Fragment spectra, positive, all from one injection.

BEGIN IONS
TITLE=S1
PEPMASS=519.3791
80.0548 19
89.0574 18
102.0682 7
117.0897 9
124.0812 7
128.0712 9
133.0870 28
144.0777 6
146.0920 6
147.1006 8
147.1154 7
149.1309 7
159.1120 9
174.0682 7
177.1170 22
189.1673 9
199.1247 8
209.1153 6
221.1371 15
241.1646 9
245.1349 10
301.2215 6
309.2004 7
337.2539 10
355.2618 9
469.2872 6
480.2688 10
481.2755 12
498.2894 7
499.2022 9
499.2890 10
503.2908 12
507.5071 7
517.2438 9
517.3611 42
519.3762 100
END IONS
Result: Ion formula C30H51N2O5+; adduct and structure open. A better scan would help confirm this. tR 4.1 min.

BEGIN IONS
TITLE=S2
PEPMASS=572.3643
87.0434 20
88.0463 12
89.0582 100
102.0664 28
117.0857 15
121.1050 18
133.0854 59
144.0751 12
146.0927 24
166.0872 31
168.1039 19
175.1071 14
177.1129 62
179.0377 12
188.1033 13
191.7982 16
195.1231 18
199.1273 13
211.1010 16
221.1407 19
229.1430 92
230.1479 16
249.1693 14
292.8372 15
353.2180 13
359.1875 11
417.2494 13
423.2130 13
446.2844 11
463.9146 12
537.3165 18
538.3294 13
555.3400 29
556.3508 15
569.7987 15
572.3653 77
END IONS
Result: Ion formula probably C26H54NO12+. A better scan would help confirm this. tR 4.1 min.

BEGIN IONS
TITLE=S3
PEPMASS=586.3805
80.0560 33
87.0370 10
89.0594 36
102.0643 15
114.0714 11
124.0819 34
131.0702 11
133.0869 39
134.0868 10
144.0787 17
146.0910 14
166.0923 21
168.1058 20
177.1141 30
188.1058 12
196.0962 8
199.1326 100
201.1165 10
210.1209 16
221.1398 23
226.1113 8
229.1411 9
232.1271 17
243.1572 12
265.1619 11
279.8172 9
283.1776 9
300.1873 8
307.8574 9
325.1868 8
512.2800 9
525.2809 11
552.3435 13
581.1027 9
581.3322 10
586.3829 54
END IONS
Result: Fragments with one fitting formula: 131.0702 C6H11O3+, 89.0594 C4H9O2+. Often a marker: 89.0594 (polyethylene glycol unit); isomers are possible. tR 4.1 min.

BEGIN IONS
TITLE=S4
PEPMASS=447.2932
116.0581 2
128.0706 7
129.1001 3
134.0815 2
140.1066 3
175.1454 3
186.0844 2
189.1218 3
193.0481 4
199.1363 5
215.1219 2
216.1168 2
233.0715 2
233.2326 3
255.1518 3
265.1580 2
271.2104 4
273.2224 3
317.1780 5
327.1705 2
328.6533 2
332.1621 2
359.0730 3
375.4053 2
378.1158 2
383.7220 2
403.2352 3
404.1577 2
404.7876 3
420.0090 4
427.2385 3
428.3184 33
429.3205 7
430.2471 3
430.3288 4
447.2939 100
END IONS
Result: Ion formula probably C21H44NaO8+. Another ion of the same compound would help confirm this. tR 4.1 min.

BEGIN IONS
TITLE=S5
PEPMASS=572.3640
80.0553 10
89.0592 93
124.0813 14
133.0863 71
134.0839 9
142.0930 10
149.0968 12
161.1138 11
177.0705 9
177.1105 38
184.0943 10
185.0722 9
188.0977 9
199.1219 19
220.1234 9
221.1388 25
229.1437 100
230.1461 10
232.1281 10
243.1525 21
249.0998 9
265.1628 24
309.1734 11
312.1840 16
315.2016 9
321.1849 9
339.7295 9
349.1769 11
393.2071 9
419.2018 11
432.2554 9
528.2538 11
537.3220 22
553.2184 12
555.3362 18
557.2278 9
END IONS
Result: Ion formula probably C26H54NO12+. A better scan would help confirm this. Estimated probability 0.79. tR 4.1 min.
Annotated peaks: 89.0592: C4H9O2+; 133.0863: C6H13O3+; 177.0705: C14H9+; 221.1388: C10H21O5+; 229.1437: C12H21O4+; 265.1628: C12H25O6+; 555.3362: C26H51O12+

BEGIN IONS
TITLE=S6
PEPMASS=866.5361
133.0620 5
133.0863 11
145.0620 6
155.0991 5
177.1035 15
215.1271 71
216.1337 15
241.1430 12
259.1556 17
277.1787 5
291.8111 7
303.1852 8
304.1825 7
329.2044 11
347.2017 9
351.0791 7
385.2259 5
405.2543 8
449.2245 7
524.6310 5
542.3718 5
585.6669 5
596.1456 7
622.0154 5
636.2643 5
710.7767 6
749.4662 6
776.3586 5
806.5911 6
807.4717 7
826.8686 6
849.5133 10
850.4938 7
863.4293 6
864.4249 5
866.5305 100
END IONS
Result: Ion formula probably C39H80NO19+. A better scan would help confirm this. Estimated probability 0.66. tR 4.1 min.
Annotated peaks: 133.0863: C6H13O3+; 215.1271: C11H19O4+; 241.1430: C13H21O4+; 259.1556: C16H21NO2+•; 277.1787: C17H25O3+; 347.2017: C24H27O2+; 405.2543: C31H33+; 449.2245: C35H29+; 749.4662: C38H69O14+; 850.4938: C38H76NO19+; 866.5305: C39H80NO19+ (precursor)

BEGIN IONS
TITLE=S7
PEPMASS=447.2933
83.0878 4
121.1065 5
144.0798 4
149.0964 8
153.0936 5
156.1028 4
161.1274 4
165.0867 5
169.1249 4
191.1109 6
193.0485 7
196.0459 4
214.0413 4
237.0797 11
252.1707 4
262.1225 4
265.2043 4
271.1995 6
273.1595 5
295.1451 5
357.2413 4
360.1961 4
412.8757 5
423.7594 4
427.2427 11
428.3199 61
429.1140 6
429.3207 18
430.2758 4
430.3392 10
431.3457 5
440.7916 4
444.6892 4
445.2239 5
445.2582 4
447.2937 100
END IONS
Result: Ion formula probably C21H44NaO8+. Another ion of the same compound would help confirm this. tR 4.1 min.

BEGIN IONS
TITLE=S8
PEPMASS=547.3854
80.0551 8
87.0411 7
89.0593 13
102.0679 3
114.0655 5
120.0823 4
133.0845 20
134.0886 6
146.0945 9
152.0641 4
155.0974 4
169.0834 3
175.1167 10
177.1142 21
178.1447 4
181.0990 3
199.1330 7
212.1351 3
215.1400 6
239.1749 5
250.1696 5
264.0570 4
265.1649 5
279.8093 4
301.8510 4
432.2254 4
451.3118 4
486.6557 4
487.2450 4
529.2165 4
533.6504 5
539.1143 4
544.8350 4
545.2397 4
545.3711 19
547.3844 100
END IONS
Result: Fragments with one fitting formula: 114.0655 C4H8N3O+, 89.0593 C4H9O2+. Often a marker: 89.0593 (polyethylene glycol unit); isomers are possible. tR 4.1 min.

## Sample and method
Sample origin: Homo sapiens
MS platform: maXis
Study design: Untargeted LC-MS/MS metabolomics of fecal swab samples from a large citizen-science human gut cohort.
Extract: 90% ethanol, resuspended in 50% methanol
Clinical group: unhealthy (not otherwise specified)
Material: feces
Study: AmericanGut3K dataset
